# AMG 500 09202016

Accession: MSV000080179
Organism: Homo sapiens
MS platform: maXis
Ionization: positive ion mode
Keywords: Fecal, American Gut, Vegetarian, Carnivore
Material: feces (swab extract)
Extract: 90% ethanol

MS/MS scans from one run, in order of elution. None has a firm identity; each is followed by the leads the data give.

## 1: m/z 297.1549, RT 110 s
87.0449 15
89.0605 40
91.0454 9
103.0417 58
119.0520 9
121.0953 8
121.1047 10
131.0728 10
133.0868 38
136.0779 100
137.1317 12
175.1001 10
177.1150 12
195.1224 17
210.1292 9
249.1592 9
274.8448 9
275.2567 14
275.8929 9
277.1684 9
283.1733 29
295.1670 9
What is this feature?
By mass alone: 133.0868 C6H13O3+, 89.0605 C4H9O2+, 87.0449 C4H7O2+.

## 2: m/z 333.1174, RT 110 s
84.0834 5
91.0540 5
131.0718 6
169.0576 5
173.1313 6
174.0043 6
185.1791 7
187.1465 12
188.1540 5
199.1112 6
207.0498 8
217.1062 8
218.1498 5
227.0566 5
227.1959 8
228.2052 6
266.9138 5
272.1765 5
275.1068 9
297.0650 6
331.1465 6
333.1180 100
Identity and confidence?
By mass alone: 91.0540 C7H7+.

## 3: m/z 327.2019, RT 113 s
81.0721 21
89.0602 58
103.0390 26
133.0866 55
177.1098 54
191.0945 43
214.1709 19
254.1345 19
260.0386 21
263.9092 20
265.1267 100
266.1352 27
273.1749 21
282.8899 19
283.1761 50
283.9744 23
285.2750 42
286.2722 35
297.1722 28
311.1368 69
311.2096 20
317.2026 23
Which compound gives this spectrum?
Best ion formula, uncertain: C14H31O8+. Some main peaks are unassigned, so the spectrum may be mixed.

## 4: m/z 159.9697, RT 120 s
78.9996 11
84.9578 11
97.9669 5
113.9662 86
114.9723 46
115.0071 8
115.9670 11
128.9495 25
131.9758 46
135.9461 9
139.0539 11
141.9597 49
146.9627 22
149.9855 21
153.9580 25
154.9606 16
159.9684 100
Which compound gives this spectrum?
Likely inorganic or metal-containing ion. (p = 0.80)

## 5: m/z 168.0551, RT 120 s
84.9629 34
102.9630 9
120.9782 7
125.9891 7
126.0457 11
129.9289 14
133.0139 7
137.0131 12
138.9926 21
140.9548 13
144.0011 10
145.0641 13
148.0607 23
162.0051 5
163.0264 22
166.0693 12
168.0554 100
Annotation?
Mass differences fit CH5N to 137.0131, C2H2O to 126.0457.

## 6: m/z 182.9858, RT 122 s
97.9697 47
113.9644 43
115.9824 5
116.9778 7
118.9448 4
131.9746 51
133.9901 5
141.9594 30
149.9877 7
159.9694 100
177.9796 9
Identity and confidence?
Likely inorganic or metal-containing ion. (p = 0.80)

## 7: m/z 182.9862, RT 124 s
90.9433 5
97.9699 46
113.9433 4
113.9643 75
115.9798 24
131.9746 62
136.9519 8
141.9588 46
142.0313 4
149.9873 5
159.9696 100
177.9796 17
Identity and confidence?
Likely inorganic or metal-containing ion. (p = 0.80)

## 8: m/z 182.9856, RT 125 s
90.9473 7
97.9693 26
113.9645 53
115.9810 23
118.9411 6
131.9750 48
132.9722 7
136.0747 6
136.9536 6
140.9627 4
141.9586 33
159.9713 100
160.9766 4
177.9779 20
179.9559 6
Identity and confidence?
Likely inorganic or metal-containing ion. (p = 0.80)

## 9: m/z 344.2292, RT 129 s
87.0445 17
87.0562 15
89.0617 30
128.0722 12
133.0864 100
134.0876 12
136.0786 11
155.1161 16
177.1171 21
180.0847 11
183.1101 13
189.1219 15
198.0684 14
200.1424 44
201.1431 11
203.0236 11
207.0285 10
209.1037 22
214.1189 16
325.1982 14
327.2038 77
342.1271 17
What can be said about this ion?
Best ion formula, uncertain: C14H34NO8+. A better scan would help confirm this.

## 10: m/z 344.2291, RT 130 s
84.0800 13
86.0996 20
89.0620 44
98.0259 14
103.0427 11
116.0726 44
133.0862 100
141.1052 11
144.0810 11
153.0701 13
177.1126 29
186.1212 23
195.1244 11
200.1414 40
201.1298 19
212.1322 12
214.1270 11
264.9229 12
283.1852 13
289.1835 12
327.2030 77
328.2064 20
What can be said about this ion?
[M+NH4]+ of C14H30O8; best candidate, uncertain: heptaethylene glycol, OCCOCCOCCOCCOCCOCCOCCO. (p = 0.56).
Candidates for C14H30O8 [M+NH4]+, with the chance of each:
heptaethylene glycol, OCCOCCOCCOCCOCCOCCOCCO, p=56%
other, p=44%
Annotated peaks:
133.0862: C6H13O3+
153.0701: C12H9+ loss of C2H25NO8
177.1126: C8H17O4+ loss of C6H17NO4
195.1244: C8H19O5+ loss of C6H15NO3
327.2030: C14H31O8+ loss of NH3

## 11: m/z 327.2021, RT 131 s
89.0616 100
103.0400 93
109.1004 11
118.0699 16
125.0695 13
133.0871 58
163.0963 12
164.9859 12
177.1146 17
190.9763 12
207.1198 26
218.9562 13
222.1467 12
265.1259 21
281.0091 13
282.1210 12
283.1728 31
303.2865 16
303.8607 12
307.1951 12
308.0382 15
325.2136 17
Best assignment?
Best ion formula, uncertain: C14H31O8+. Some main peaks are unassigned, so the spectrum may be mixed.

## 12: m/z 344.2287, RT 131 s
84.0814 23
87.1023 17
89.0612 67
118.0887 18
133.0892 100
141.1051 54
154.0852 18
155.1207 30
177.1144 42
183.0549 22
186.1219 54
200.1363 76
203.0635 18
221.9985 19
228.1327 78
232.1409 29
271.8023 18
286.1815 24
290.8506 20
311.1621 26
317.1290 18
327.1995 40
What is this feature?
Best ion formula, uncertain: C14H34NO8+. Some main peaks are unassigned, so the spectrum may be mixed.

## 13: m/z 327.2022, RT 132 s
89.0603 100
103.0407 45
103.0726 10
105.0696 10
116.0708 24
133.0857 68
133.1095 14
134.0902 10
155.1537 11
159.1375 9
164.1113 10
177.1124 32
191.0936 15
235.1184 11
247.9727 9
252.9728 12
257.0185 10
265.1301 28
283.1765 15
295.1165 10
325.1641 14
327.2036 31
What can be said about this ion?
[M+H]+ of C14H30O8; best candidate, uncertain: heptaethylene glycol, OCCOCCOCCOCCOCCOCCOCCO. Class: Organooxygen compounds. (p = 0.68).
Candidates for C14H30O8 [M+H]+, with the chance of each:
heptaethylene glycol, OCCOCCOCCOCCOCCOCCOCCO, p=68%
other, p=32%
Annotated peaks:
89.0603: C4H9O2+
105.0696: C8H9+
133.0857: C6H13O3+ loss of C8H18O5
177.1124: C8H17O4+ loss of C6H14O4
265.1301: C11H21O7+ loss of C3H10O
283.1765: C12H27O7+ loss of C2H4O
327.2036: C14H31O8+ precursor

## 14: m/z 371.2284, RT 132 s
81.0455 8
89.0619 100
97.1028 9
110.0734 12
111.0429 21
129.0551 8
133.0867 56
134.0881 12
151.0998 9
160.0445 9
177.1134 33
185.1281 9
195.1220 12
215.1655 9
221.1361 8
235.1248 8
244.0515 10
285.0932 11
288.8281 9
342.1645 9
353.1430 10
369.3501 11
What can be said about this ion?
Ion formula C16H35O9+; adduct and structure open. A better scan would help confirm this. Some main peaks are unassigned, so the spectrum may be mixed.

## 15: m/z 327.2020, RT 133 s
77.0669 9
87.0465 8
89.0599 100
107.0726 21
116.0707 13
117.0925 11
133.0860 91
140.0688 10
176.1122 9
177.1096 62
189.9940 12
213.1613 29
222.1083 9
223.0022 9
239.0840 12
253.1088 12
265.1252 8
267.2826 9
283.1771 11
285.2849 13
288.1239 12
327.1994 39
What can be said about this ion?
[M+H]+ of C14H30O8; best candidate, uncertain: heptaethylene glycol, OCCOCCOCCOCCOCCOCCOCCO. Class: Organooxygen compounds. (p = 0.56).
Candidates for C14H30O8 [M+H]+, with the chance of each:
heptaethylene glycol, OCCOCCOCCOCCOCCOCCOCCO, p=56%
other, p=44%
Annotated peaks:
89.0599: C4H9O2+
117.0925: C6H13O2+
133.0860: C6H13O3+ loss of C8H18O5
283.1771: C12H27O7+ loss of C2H4O
327.1994: C14H31O8+ precursor

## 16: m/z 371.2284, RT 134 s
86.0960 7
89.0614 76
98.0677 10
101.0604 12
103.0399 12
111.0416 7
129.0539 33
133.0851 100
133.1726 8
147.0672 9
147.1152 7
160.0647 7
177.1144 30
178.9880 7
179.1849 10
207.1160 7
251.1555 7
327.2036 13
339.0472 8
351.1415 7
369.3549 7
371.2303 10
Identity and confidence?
Ion formula C16H35O9+; adduct and structure open. A better scan would help confirm this.

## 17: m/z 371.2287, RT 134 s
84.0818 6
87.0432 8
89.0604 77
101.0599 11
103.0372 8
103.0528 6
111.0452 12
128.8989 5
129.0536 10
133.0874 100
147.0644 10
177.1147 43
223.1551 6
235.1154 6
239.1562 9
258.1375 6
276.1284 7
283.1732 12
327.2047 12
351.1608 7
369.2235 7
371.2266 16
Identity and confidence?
Best ion formula, uncertain: C16H35O9+. (p = 0.72).
Annotated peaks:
89.0604: C4H9O2+
101.0599: C5H9O2+
111.0452: C6H7O2+
133.0874: C6H13O3+
223.1551: C10H23O5+ loss of C6H12O4

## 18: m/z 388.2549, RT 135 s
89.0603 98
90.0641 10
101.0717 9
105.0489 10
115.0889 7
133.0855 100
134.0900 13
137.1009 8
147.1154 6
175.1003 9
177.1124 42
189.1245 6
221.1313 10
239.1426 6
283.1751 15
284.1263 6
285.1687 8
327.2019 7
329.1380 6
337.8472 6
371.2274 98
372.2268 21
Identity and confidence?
Best ion formula, uncertain: C16H38NO9+. A better scan would help confirm this.

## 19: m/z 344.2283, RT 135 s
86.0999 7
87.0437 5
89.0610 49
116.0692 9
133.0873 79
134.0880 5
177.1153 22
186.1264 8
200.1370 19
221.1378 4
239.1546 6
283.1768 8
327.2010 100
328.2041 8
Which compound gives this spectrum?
Ion formula C14H34NO8+; adduct and structure open. Class: Organooxygen compounds. A better scan would help confirm this. (p = 0.98).
Annotated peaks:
87.0437: C4H7O2+
89.0610: C4H9O2+
133.0873: C6H13O3+
177.1153: C11H15NO+•
283.1768: C12H27O7+ loss of C2H7NO

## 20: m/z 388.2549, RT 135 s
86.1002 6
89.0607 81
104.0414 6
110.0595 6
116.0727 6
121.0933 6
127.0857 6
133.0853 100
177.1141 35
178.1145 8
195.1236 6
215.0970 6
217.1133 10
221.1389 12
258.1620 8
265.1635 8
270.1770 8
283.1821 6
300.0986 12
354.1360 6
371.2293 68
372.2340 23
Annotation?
Best ion formula, uncertain: C16H38NO9+. A better scan would help confirm this.

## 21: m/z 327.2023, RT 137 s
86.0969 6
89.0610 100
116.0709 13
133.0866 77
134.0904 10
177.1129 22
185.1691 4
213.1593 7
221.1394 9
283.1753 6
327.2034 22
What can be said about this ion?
heptaethylene glycol, OCCOCCOCCOCCOCCOCCOCCO; C14H30O8, [M+H]+. No standard was run. Class: Organooxygen compounds. A better scan would help confirm this. (p = 0.93).
Candidates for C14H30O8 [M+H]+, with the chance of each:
heptaethylene glycol, OCCOCCOCCOCCOCCOCCOCCO, p=93%
other, p=7%
Annotated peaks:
89.0610: C4H9O2+ (piece *CCOCCO)
133.0866: C6H13O3+ (piece *CCOCCOCCO)
177.1129: C8H17O4+ (piece *CCOCCOCCOCCO)
221.1394: C10H21O5+ (piece *CCOCCOCCOCCOCCO)
283.1753: C12H27O7+ loss of C2H4O
327.2034: C14H31O8+ precursor

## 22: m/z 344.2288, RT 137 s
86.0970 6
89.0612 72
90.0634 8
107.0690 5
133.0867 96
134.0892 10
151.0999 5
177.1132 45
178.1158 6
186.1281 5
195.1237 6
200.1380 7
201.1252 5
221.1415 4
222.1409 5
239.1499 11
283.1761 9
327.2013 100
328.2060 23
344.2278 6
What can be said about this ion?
Best ion formula, uncertain: C14H34NO8+. A better scan would help confirm this.
